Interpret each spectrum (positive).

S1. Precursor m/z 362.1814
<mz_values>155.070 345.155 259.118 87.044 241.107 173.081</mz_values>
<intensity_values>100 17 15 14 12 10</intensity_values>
<ann>"C8H11O3+" "C16H25O8+ loss of NH3" "C12H19O6+" "C4H7O2+" "C12H17O5+" "C8H13O4+"</ann>
Interpretation: Tentatively CC1CC(=O)OC(C)CC(=O)OC(C)CC(=O)OC(C)CC(=O)O1 (C16H24O8, [M+NH4]+). Estimated probability 0.60. Elutes at 8.1 min.
Chance of each structure for C16H24O8 [M+NH4]+: 0.60 CC1CC(=O)OC(C)CC(=O)OC(C)CC(=O)OC(C)CC(=O)O1 | 0.40 something else

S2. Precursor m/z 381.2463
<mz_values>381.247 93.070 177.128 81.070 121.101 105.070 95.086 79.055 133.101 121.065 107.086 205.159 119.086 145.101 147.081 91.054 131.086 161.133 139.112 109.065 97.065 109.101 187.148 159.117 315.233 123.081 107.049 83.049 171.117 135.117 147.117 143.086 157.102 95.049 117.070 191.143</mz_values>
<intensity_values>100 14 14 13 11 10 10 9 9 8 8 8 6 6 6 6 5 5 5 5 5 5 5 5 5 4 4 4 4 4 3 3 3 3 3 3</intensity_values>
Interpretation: Low-mass fragments fit 171.117 C13H15+, 161.133 C12H17+, 159.117 C12H15+, 157.102 C12H13+, 147.117 C11H15+, 145.101 C11H13+, 143.086 C11H11+, 139.112 C9H15O+, 135.117 C10H15+, 133.101 C10H13+, 131.086 C10H11+, 123.081 C8H11O+, 121.101 C9H13+, 121.065 C8H9O+, 119.086 C9H11+, 117.070 C9H9+, 109.101 C8H13+, 109.065 C7H9O+, 107.086 C8H11+, 107.049 C7H7O+, 105.070 C8H9+, 97.065 C6H9O+, 95.086 C7H11+, 95.049 C6H7O+, 93.070 C7H9+, 91.054 C7H7+, 83.049 C5H7O+, 81.070 C6H9+, 79.055 C6H7+. Often a marker: 91.054 (benzyl or tropylium); isomers are possible. Tentative formulas, best first: C22H37O3S+ (100% of fragment height). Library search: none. Elutes at 8.2 min.

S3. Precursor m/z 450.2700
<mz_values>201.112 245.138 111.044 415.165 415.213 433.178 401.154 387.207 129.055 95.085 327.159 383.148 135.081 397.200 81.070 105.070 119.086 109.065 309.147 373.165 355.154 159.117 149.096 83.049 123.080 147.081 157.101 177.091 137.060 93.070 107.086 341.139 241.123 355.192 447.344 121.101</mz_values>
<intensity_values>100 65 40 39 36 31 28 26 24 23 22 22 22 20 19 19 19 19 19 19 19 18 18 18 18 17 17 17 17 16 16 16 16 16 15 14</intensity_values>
<ann>"C10H17O4+" "C12H21O5+" "C6H7O2+" "" "" "" "" "" "C6H9O3+" "C7H11+" "" "" "C9H11O+" "" "C6H9+" "C8H9+" "C9H11+" "C7H9O+" "" "" "" "C12H15+" "C10H13O+" "C5H7O+" "C8H11O+" "C10H11O+" "C12H13+" "C11H13O2+" "C8H9O2+" "C7H9+" "C8H11+" "" "C16H17O2+" "" "" "C9H13+"</ann>
Interpretation: Best ion formula, uncertain: C21H40NO9+. Estimated probability 0.72. Elutes at 8.1 min.

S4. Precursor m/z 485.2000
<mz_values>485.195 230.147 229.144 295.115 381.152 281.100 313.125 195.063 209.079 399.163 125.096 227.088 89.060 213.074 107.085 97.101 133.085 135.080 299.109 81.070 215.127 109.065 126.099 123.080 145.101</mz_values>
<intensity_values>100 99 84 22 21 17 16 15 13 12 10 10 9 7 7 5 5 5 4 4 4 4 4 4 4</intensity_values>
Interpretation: Low-mass fragments fit 125.096 C8H13O+, 107.085 C8H11+, 97.101 C7H13+, 89.060 C4H9O2+. No formula scored well. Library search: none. Elutes at 7.8 min.

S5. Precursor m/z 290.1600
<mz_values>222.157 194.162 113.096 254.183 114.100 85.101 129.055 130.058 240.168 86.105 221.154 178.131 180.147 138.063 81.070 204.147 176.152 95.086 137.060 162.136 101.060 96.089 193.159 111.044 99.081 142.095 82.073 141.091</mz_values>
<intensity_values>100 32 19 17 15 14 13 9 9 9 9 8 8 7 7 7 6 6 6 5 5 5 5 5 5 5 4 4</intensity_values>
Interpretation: Composition C13H24NO6+; not identified further. This scan alone may not settle the call. Some main peaks are unassigned, so the spectrum may be mixed. Elutes at 8.0 min.

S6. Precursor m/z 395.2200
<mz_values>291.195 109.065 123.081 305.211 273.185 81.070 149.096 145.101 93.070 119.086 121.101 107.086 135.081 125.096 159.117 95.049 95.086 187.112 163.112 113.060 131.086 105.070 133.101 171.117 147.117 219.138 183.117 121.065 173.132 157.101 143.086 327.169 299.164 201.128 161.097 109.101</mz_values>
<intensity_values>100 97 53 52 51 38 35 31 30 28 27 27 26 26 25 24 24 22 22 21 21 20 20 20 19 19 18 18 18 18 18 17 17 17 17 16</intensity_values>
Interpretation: Low-mass fragments fit 173.132 C13H17+, 171.117 C13H15+, 163.112 C11H15O+, 159.117 C12H15+, 157.101 C12H13+, 149.096 C10H13O+, 147.117 C11H15+, 145.101 C11H13+, 143.086 C11H11+, 135.081 C9H11O+, 133.101 C10H13+, 131.086 C10H11+, 125.096 C8H13O+, 123.081 C8H11O+, 121.101 C9H13+, 121.065 C8H9O+, 119.086 C9H11+, 113.060 C6H9O2+, 109.101 C8H13+, 109.065 C7H9O+, 107.086 C8H11+, 105.070 C8H9+, 95.086 C7H11+, 95.049 C6H7O+, 93.070 C7H9+, 81.070 C6H9+. Tentative formulas, best first: C23H32NaO4+ (100% of fragment height). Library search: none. Elutes at 7.8 min.

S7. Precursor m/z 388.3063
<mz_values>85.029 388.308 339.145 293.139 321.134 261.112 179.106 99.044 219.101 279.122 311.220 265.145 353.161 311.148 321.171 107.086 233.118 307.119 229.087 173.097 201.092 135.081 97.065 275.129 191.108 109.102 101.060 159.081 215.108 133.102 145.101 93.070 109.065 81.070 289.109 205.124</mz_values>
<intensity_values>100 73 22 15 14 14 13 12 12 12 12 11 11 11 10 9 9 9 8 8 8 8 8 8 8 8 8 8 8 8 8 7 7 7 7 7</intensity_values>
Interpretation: Best ion formula, uncertain: C21H42NO5+. Elutes at 7.9 min.

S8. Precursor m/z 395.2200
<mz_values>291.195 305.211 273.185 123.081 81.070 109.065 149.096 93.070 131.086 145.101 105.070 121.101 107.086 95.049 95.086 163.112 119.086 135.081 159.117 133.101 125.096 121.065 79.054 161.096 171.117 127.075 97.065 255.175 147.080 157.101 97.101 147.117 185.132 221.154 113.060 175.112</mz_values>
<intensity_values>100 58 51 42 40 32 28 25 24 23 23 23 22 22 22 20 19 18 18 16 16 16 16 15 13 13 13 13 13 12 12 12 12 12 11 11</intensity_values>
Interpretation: Low-mass fragments fit 171.117 C13H15+, 163.112 C11H15O+, 159.117 C12H15+, 157.101 C12H13+, 149.096 C10H13O+, 147.117 C11H15+, 145.101 C11H13+, 135.081 C9H11O+, 133.101 C10H13+, 131.086 C10H11+, 127.075 C7H11O2+, 125.096 C8H13O+, 123.081 C8H11O+, 121.101 C9H13+, 121.065 C8H9O+, 119.086 C9H11+, 113.060 C6H9O2+, 109.065 C7H9O+, 107.086 C8H11+, 105.070 C8H9+, 97.101 C7H13+, 97.065 C6H9O+, 95.086 C7H11+, 95.049 C6H7O+, 93.070 C7H9+, 81.070 C6H9+, 79.054 C6H7+. Tentative formulas, best first: C23H32NaO4+ (100% of fragment height). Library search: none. Elutes at 8.1 min.

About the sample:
Source given for the study: environmental samples
MS platform: Q Exactive
Setting: coral reef, Moorea
Extract: solid-phase extraction (PPL)
Material: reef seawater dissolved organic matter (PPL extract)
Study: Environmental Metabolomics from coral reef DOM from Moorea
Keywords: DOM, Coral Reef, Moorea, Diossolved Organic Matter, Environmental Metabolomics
